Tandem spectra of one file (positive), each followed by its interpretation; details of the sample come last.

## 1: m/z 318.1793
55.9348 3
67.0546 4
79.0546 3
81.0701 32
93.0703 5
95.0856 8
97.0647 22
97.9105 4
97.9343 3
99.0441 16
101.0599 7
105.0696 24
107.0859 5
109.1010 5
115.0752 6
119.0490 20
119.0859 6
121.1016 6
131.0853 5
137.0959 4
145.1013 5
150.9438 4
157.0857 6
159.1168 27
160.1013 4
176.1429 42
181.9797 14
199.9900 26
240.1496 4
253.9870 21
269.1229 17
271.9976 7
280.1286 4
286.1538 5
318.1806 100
Mass differences fit CH4O to 286.1538. Fragments with one fitting formula: 159.1168 C12H15+, 157.0857 C8H13O3+, 145.1013 C11H13+, 137.0959 C9H13O+, 131.0853 C10H11+, 121.1016 C9H13+, 119.0859 C9H11+, 115.0752 C6H11O2+, 109.1010 C8H13+, 107.0859 C8H11+, 105.0696 C8H9+, 101.0599 C5H9O2+, 99.0441 C5H7O2+, 97.0647 C6H9O+, 95.0856 C7H11+, 93.0703 C7H9+, 81.0701 C6H9+, 79.0546 C6H7+, 67.0546 C5H7+. Retention time: 221 s.

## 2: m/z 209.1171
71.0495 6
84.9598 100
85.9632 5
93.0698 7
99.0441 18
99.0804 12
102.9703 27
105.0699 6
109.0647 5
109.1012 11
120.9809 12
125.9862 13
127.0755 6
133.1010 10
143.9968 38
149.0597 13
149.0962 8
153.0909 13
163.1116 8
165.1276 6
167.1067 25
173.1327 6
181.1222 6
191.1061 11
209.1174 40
Ion formula C12H17O3+; adduct and structure open. This scan alone may not settle the call. Some main peaks are unassigned, so the spectrum may be mixed. Retention time: 213 s.

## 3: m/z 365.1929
76.0664 7
84.0808 92 C5H10N+
123.0804 60 C8H11O+
130.0862 9 C6H12NO2+
147.1129 10 C6H15N2O2+
151.0760 8 C9H11O2+
171.0840 48 C9H15OS+
206.9291 11
219.0875 69 C10H19OS2+
248.9863 7
254.1575 26 C14H24NOS+
282.9677 7
317.1882 10 C15H29N2O3S+ (loss of CH4S)
365.1928 100 precursor
Likely formula C16H32N2O3S2 ([M+H]+, ion C16H33N2O3S2+). Retention time: 212 s.
Structure candidates for C16H32N2O3S2 [M+H]+, most likely first: 18% CSCCC(CCCCC(=O)NCCCCC(N)C(=O)O)SC (in silico) | 82% other

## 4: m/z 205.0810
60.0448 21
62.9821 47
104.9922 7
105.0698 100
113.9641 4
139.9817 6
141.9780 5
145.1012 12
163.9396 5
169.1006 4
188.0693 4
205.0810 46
Fragments with one fitting formula: 145.1012 C11H13+, 105.0698 C8H9+, 60.0448 C2H6NO+. Retention time: 211 s.

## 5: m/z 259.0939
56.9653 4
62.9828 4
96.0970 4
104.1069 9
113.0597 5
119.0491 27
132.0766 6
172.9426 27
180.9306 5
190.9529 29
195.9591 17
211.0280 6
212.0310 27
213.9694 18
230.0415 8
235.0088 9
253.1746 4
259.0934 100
Reads as inorganic or metal-containing ion. This scan alone may not settle the call. Retention time: 219 s.

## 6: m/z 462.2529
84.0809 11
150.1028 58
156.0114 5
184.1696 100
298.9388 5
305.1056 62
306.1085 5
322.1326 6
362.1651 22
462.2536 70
Candidate ion formulas, none certain: C23H36N5O3S+ 0.10. Fragments with one fitting formula: 150.1028 C8H12N3+, 84.0809 C5H10N+. Retention time: 215 s.

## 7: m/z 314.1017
120.0807 100 C8H10N+ phenylalanine immonium
121.0840 6
131.0485 4 C9H7O+
149.0233 45 C8H5O3+ from *C(=O)c1ccccc1C(=O)O
149.0595 24 C9H9O2+ from *C(Cc1ccccc1)C(=O)O
166.0862 33 C9H12NO2+ from *NC(Cc1ccccc1)C(=O)O
232.0755 7 C16H10NO+ (loss of CH6O4)
250.0864 21 C16H12NO2+ (loss of CH2O2 + H2O)
Likely 2-[(1-carboxy-2-phenylethyl)carbamoyl]benzoic acid, O=C(O)c1ccccc1C(=O)NC(Cc1ccccc1)C(=O)O (C17H15NO5, [M+H]+). Likely class: Carboxylic acids and derivatives. Retention time: 212 s.
Structure candidates for C17H15NO5 [M+H]+, most likely first: 76% 2-[(1-carboxy-2-phenylethyl)carbamoyl]benzoic acid, O=C(O)c1ccccc1C(=O)NC(Cc1ccccc1)C(=O)O | 24% other

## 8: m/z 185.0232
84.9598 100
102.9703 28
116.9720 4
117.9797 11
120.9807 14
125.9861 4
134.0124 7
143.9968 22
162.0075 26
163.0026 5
Reads as calcium adduct ion (CaC5H9N2O3+). Retention time: 217 s.

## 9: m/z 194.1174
58.0656 14 C3H8N+
89.0597 3
107.0490 3 C7H7O+ (loss of C4H9NO)
135.0440 52 C8H7O2+ (loss of C3H9N)
194.1175 100 precursor
Tentatively (4-carboxyphenyl)methyl-trimethylazanium, C[N+](C)(C)Cc1ccc(C(=O)O)cc1 (C11H16NO2, [M]+). Retention time: 219 s.
Structure candidates for C11H16NO2 [M]+, most likely first: 58% (4-carboxyphenyl)methyl-trimethylazanium, C[N+](C)(C)Cc1ccc(C(=O)O)cc1 | 6% (3-carboxyphenyl)methyl-trimethylazanium, C[N+](C)(C)Cc1cccc(C(=O)O)c1 | 36% other

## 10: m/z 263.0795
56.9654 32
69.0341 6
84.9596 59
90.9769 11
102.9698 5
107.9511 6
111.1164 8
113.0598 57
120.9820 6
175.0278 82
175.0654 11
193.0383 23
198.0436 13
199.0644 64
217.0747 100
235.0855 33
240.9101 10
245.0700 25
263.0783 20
Reads as calcium adduct ion (CaC9H19O6+). Retention time: 211 s.

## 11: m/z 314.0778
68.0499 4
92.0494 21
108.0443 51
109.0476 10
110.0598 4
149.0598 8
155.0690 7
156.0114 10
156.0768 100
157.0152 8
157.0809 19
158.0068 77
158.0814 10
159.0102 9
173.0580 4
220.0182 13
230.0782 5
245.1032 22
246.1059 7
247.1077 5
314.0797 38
Fragments with one fitting formula: 158.0814 C7H12NO3+, 156.0768 C6H10N3O2+, 108.0443 C6H6NO+, 92.0494 C6H6N+. Retention time: 219 s.

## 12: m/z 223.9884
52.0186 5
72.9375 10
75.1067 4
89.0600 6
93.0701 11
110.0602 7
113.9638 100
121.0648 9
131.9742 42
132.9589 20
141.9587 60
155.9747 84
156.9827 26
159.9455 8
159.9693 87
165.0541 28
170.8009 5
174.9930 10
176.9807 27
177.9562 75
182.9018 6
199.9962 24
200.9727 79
Reads as inorganic or metal-containing ion. Retention time: 213 s.

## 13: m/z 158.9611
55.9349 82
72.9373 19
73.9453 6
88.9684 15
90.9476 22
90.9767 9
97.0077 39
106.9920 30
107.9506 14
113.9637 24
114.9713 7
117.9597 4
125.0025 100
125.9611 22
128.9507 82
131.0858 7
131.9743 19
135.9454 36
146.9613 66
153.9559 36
Reads as inorganic or metal-containing ion. Retention time: 222 s.

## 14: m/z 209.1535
59.0495 5 C3H7O+
71.0493 9 C4H7O+
81.0700 10 C6H9+
83.0492 10 C5H7O+
84.9597 100
85.9630 4
93.0699 22 C7H9+
95.0489 6 C6H7O+
99.0440 45 C5H7O2+
99.0804 40 C6H11O+
102.9702 21
107.0853 13 C8H11+
109.0647 14 C7H9O+
109.1012 34 C8H13+
111.0802 10 C7H11O+ (loss of C6H10O)
120.9805 12
121.1012 20 C9H13+ (loss of C4H8O2)
123.0803 5 C8H11O+ (loss of C5H10O)
127.0750 12 C7H11O2+ (loss of C6H10)
133.1010 18 C10H13+ (loss of C3H8O2)
135.0801 11 C9H11O+ (loss of C4H10O)
143.9969 35
145.0000 15
147.1170 5 C11H15+ (loss of C2H6O2)
149.0600 22
149.0960 19 C10H13O+ (loss of C3H8O)
149.1322 11 C11H17+ (loss of C2H4O2)
151.1117 12 C10H15O+ (loss of C3H6O)
153.0909 31 C9H13O2+ (loss of C4H8)
165.1274 88 C11H17O+ (loss of C2H4O)
166.1304 5
173.1324 13 C13H17+ (loss of 2 H2O)
191.1062 11
209.1534 48 precursor
Likely formula C13H20O2 ([M+H]+, ion C13H21O2+). Retention time: 220 s.
Structure candidates for C13H20O2 [M+H]+, most likely first: 10% CC(=O)C=CC12OC1(C)CCCC2(C)C | 6% CC(=O)C=CC1C(C)=CC(O)CC1(C)C | 84% other

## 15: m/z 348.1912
89.0513 6
105.0699 23 C8H9+
131.0547 5
170.0959 37 C12H12N+
195.0917 9
223.0257 5
238.1351 8
240.1502 8 C15H18N3+
274.9062 8
284.1382 61 C16H18N3O2+ (loss of C2H8O2)
292.9162 6
307.0855 5
316.1659 100 C17H22N3O3+ (loss of CH4O)
325.0536 7
Likely formula C18H25N3O4 ([M+H]+, ion C18H26N3O4+). Retention time: 212 s.

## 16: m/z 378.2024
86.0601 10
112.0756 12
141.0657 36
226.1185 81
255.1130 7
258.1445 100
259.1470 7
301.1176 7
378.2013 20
Candidate ion formulas, none certain: C19H28N3O5+ 0.63. Top candidate: [M+H]+ of C19H27N3O5. Under C19H28N3O5+: assigned ions: 301.1176 C16H17N2O4+, 258.1445 C11H20N3O4+, 226.1185 C10H16N3O3+, 141.0657 C6H9N2O2+, 112.0756 C6H10NO+, 86.0601 C4H8NO+. Retention time: 210 s.
